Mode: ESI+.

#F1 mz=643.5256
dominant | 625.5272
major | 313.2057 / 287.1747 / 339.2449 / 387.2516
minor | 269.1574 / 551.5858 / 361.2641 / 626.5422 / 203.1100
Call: Ion formula C41H71O5+; adduct and structure open. This scan alone may not settle the call. Much of the strong signal is not assigned to this ion. tR 56.6 min.

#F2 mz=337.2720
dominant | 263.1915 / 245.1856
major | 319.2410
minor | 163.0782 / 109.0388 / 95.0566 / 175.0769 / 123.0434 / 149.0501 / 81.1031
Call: Ion formula C21H37O3+; adduct and structure open. This scan alone may not settle the call. Much of the strong signal is not assigned to this ion. tR 56.7 min.

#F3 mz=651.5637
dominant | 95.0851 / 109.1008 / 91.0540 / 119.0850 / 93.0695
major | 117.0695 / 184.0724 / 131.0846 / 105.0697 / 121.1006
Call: Formula candidates: C39H75N2O5+ 0.72. Assuming C39H75N2O5+: assigned ions: 131.0846 C10H11+, 121.1006 C9H13+, 119.0850 C9H11+, 117.0695 C9H9+, 109.1008 C8H13+, 105.0697 C8H9+, 95.0851 C7H11+, 93.0695 C7H9+, 91.0540 C7H7+. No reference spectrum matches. tR 56.7 min.

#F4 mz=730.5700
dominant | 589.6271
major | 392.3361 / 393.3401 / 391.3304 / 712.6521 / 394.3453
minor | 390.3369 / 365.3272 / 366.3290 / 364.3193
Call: Ion formula probably C41H81NO7P+. tR 56.7 min.

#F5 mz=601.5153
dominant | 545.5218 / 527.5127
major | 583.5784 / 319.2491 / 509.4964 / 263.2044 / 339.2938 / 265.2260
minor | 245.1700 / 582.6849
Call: Ion formula probably C39H69O4+. Much of the strong signal is not assigned to this ion. tR 56.9 min.

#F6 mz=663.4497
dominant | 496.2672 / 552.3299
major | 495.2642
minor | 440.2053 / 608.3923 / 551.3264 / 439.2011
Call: Ion formula C42H64O4P+; adduct and structure open. Much of the strong signal is not assigned to this ion. tR 56.9 min.

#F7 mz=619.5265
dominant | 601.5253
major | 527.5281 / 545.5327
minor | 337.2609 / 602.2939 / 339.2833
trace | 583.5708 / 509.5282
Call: Ion formula probably C39H71O5+. Much of the strong signal is not assigned to this ion. tR 57.0 min.

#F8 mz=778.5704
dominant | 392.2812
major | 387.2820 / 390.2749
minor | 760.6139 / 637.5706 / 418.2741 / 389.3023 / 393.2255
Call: Ion formula C45H81NO7P+; adduct and structure open. Class: Glycerophospholipids. This scan alone may not settle the call. tR 57.2 min.
Peaks: 418.2741 C28H36NO2+ | 390.2749 C20H41NO4P+ | 389.3023 C25H41O3+

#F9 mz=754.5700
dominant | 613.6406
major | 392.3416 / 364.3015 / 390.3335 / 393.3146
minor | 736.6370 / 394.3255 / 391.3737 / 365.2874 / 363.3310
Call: Ion formula probably C43H81NO7P+. This scan alone may not settle the call. tR 57.2 min.

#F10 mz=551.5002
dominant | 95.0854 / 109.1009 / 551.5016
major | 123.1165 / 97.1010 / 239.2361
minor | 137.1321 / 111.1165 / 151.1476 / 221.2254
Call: Ion formula C35H67O4+; adduct and structure open. Class: Glycerolipids. tR 58.2 min.
Peaks: 551.5016 C35H67O4+ (precursor) | 239.2361 C16H31O+ | 221.2254 C16H29+ | 151.1476 C11H19+ | 137.1321 C10H17+ | 123.1165 C9H15+ | 111.1165 C8H15+ | 109.1009 C8H13+ | 97.1010 C7H13+ | 95.0854 C7H11+

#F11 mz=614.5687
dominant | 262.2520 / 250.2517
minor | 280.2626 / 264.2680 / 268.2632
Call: Ion formula probably C37H76NO5+. This scan alone may not settle the call. tR 58.2 min.
Peaks: 280.2626 C18H34NO+ | 268.2632 C17H34NO+ | 264.2680 C18H34N+ | 262.2520 C18H32N+ | 250.2517 C17H32N+

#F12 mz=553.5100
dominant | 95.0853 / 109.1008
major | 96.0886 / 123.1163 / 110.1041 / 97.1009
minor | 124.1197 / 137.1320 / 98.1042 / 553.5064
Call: By mass alone: 137.1320 C10H17+, 123.1163 C9H15+, 109.1008 C8H13+, 97.1009 C7H13+, 95.0853 C7H11+. No formula scored well. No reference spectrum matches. tR 58.3 min.

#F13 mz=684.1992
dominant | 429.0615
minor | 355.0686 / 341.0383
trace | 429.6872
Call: Likely siloxane background ion. This scan alone may not settle the call. tR 58.5 min.

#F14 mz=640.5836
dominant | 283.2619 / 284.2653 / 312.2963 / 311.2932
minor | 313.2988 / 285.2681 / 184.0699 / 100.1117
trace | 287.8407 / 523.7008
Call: Ion formula probably C39H78NO5+. tR 58.5 min.

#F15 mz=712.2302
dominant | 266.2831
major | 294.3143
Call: Formula candidates: C30H44NNaO15P+ 0.17. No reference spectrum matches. tR 58.5 min.

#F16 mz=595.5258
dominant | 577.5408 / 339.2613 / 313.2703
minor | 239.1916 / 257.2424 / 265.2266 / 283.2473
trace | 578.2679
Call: Ion formula probably C37H71O5+. This scan alone may not settle the call. Much of the strong signal is not assigned to this ion. tR 58.6 min.

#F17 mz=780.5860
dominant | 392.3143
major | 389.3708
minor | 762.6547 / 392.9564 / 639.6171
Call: Ion formula C45H83NO7P+; adduct and structure open. Class: Glycerophospholipids. This scan alone may not settle the call. tR 58.6 min.
Peaks: 392.3143 C24H42NO3+

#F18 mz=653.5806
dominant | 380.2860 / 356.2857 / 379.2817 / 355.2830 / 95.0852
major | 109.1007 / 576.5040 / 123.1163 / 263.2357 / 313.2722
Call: Ion formula probably C39H77N2O5+. Another ion of the same compound would help confirm this. tR 58.6 min.
Peaks: 355.2830 C21H39O4+ | 313.2722 C19H37O3+ | 263.2357 C18H31O+ | 123.1163 C9H15+ | 109.1007 C8H13+ | 95.0852 C7H11+

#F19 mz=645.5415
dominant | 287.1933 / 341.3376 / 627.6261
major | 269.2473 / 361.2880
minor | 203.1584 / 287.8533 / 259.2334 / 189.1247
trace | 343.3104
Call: Ion formula C41H73O5+; adduct and structure open. This scan alone may not settle the call. Much of the strong signal is not assigned to this ion. tR 58.8 min.

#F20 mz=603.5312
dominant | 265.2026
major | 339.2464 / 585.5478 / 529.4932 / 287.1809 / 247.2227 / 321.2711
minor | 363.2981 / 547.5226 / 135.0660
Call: Ion formula probably C39H71O4+. Much of the strong signal is not assigned to this ion. tR 58.8 min.

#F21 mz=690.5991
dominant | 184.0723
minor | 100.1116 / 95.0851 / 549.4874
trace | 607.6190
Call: By mass alone: 100.1116 C6H14N+, 95.0851 C7H11+. No formula scored well. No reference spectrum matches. tR 58.8 min.

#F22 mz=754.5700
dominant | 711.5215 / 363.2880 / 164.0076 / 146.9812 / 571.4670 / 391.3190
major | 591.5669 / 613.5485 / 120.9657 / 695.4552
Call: Ion formula probably C43H81NO7P+. tR 59.3 min.

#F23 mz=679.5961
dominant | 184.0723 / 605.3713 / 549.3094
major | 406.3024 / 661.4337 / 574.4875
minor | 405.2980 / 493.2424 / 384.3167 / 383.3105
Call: No formula scored well. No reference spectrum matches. tR 59.6 min.

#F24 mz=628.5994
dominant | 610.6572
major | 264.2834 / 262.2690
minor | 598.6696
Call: Ion formula C42H78NO2+; adduct and structure open. This scan alone may not settle the call. Much of the strong signal is not assigned to this ion. tR 59.7 min.

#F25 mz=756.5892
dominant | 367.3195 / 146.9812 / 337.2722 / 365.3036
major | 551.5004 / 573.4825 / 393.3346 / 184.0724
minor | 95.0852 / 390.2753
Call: Ion formula probably C43H83NO7P+. tR 59.8 min.
Peaks: 551.5004 C35H67O4+ | 393.3346 C25H45O3+ | 390.2753 C20H41NO4P+ | 367.3195 C23H43O3+ | 365.3036 C23H41O3+ | 337.2722 C21H37O3+ | 184.0724 C5H15NO4P+ | 95.0852 C7H11+

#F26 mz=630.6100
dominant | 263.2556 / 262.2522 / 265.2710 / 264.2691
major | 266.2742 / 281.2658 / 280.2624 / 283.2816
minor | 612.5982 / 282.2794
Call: No formula scored well. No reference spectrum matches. tR 59.8 min.

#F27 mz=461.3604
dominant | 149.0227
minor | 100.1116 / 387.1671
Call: C29H49O4+; most likely C29H48O4 as [M+H]+. No structure assigned. Class: Benzene and substituted derivatives. tR 60.2 min.
Possible structures for C29H48O4 [M+H]+ (probability): 1-O-decyl 2-O-undecyl benzene-1,2-dicarboxylate, CCCCCCCCCCCOC(=O)c1ccccc1C(=O)OCCCCCCCCCC, p=0.16 | 2-henicosoxycarbonylbenzoic acid, CCCCCCCCCCCCCCCCCCCCCOC(=O)c1ccccc1C(=O)O, p=0.10 | 2-O-heptan-2-yl 1-O-tetradecyl benzene-1,2-dicarboxylate, CCCCCCCCCCCCCCOC(=O)c1ccccc1C(=O)OC(C)CCCCC, p=0.03 | none of these, p=0.71
Peaks: 149.0227 C8H5O3+

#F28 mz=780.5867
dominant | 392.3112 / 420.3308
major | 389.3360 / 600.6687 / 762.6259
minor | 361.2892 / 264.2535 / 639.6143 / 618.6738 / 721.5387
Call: Ion formula probably C45H83NO7P+. tR 60.7 min.

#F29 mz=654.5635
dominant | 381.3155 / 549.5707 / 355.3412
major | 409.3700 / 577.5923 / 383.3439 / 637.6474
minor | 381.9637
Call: Ion formula C39H76NO6+; adduct and structure open. This scan alone may not settle the call. tR 60.9 min.

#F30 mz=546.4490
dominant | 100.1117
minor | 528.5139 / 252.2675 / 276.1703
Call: Ion formula probably C34H60NO4+. This scan alone may not settle the call. tR 61.0 min.
Peaks: 252.2675 C17H34N+ | 100.1117 C6H14N+

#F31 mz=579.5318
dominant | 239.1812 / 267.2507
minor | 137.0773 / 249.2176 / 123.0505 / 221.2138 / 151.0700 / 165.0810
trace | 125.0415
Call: Ion formula C37H71O4+; adduct and structure open. This scan alone may not settle the call. tR 61.3 min.

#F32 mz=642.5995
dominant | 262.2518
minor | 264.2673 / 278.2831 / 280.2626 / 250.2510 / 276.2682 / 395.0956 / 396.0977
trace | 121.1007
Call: Ion formula probably C39H80NO5+. This scan alone may not settle the call. tR 61.3 min.
Peaks: 280.2626 C18H34NO+ | 278.2831 C19H36N+ | 276.2682 C19H34N+ | 264.2673 C18H34N+ | 262.2518 C18H32N+ | 250.2510 C17H32N+ | 121.1007 C9H13+

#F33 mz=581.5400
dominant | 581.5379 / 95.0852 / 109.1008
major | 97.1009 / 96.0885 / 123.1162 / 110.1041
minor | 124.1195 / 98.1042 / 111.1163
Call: By mass alone: 123.1162 C9H15+, 111.1163 C8H15+, 109.1008 C8H13+, 97.1009 C7H13+, 95.0852 C7H11+. No formula scored well. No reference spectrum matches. tR 61.5 min.

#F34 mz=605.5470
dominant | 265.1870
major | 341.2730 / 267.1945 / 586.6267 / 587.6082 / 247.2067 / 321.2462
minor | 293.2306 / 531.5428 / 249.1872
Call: Ion formula C39H73O4+; adduct and structure open. This scan alone may not settle the call. tR 61.5 min.

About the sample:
Sample origin: Mus musculus
Mass spectrometer: LTQ Orbitrap Velos
Preparation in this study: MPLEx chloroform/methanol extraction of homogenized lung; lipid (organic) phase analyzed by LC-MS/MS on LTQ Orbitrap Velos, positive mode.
Time: 4 days
Method: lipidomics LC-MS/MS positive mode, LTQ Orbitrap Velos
Material: lung
Study: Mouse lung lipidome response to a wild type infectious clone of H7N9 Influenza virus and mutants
